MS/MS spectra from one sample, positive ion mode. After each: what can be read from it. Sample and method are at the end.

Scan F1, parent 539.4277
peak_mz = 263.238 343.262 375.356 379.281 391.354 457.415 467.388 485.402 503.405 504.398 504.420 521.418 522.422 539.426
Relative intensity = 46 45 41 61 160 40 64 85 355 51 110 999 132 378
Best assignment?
Tentative composition C32H59O6+. A better scan would help confirm this. Confidence 0.73. Eluted at 90 s.
Annotated peaks: 263.238 C18H31O+; 467.388 C32H51O2+ (H8O4 lost); 485.402 C32H53O3+ (3 H2O lost); 504.420 C32H56O4+•; 521.418 C32H57O5+ (H2O lost); 539.426 C32H59O6+ (precursor)
Chance of each structure for C32H58O6 [M+H]+: 0.12 13,20-dioxodotriacontanedioic acid, O=C(O)CCCCCCCCCCCC(=O)CCCCCCC(=O)CCCCCCCCCCCC(=O)O; 0.88 something else

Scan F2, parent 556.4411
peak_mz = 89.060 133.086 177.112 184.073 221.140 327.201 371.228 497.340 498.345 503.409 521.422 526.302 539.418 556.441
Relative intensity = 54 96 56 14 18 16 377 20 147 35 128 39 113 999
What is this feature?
Tentatively Octaethylene glycol monododecyl ether, CCCCCCCCCCCCOCCOCCOCCOCCOCCOCCOCCOCCO or a related isomer (C28H58O9, [M+NH4]+). Class: Organooxygen compounds. Confidence 0.60. Eluted at 92 s.
Annotated peaks: 89.060 C4H9O2+; 133.086 C6H13O3+; 177.112 C8H17O4+; 221.140 C10H21O5+; 327.201 C14H31O8+; 371.228 C16H35O9+; 539.418 C28H59O9+ (NH3 lost); 556.441 C28H62NO9+ (precursor)
Chance of each structure for C28H58O9 [M+NH4]+: 0.60 Octaethylene glycol monododecyl ether, CCCCCCCCCCCCOCCOCCOCCOCCOCCOCCOCCOCCO; 0.03 CCCCCCCCCCC(C)OCCOCCOCCOCCOCCOCCOCCOCCO (in silico); 0.37 something else

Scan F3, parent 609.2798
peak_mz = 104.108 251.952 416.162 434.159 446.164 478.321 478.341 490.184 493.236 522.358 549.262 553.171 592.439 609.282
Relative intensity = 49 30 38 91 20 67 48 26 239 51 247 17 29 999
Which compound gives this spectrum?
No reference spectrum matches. No formula scored well. Mass differences fit C2H4O2 to 549.262. Small ions: 104.108 C5H14NO+. Eluted at 94 s.

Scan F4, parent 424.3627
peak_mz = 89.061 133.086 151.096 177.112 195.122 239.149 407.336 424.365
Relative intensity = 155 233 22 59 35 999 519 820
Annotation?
[M+NH4]+ of C22H46O6; probably Laureth-5, CCCCCCCCCCCCOCCOCCOCCOCCOCCO or a near isomer. Class: Organooxygen compounds. Confidence 0.78. Eluted at 101 s.
Annotated peaks: 239.149 C10H23O6+; 407.336 C22H47O6+ (NH3 lost); 424.365 C22H50NO6+ (precursor)
Chance of each structure for C22H46O6 [M+NH4]+: 0.78 Laureth-5, CCCCCCCCCCCCOCCOCCOCCOCCOCCO; 0.04 CCCCCCCCCCC(C)OCCOCCOCCOCCOCCO; 0.18 something else

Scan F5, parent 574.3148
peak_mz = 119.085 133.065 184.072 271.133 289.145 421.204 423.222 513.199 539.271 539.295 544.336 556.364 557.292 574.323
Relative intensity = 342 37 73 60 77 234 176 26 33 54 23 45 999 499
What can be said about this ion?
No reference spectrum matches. Formula candidates: C33H43F3NO4+ 0.15. Mass differences fit NH3 to 557.292. Small ions: 119.085 C9H11+. Eluted at 103 s.

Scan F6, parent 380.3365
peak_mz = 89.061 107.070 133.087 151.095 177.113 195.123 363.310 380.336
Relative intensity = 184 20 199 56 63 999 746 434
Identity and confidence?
[M+NH4]+ of C20H42O5; probably 3,6,9,12-Tetraoxatetracosan-1-ol, CCCCCCCCCCCCOCCOCCOCCOCCO or a near isomer. Class: Organooxygen compounds. Confidence 0.79. Eluted at 104 s.
Annotated peaks: 195.123 C8H19O5+; 363.310 C20H43O5+ (NH3 lost); 380.336 C20H46NO5+ (precursor)
Chance of each structure for C20H42O5 [M+NH4]+: 0.79 3,6,9,12-Tetraoxatetracosan-1-ol, CCCCCCCCCCCCOCCOCCOCCOCCO; 0.04 2-[2-[2-[2-(3-methylundecoxy)ethoxy]ethoxy]ethoxy]ethanol, CCCCCCCCC(C)CCOCCOCCOCCOCCO; 0.17 something else

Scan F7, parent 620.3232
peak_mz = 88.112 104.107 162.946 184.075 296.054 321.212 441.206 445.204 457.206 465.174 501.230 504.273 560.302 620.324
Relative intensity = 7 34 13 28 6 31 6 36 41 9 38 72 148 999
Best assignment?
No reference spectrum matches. No formula scored well. Mass differences fit C2H4O2 to 560.302. Small ions: 104.107 C5H14NO+. Eluted at 105 s.

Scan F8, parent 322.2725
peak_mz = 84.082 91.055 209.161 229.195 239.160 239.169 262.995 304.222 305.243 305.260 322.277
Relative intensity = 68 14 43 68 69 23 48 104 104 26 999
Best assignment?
Ion formula C20H36NO2+; adduct and structure open. A better scan would help confirm this. Eluted at 108 s.

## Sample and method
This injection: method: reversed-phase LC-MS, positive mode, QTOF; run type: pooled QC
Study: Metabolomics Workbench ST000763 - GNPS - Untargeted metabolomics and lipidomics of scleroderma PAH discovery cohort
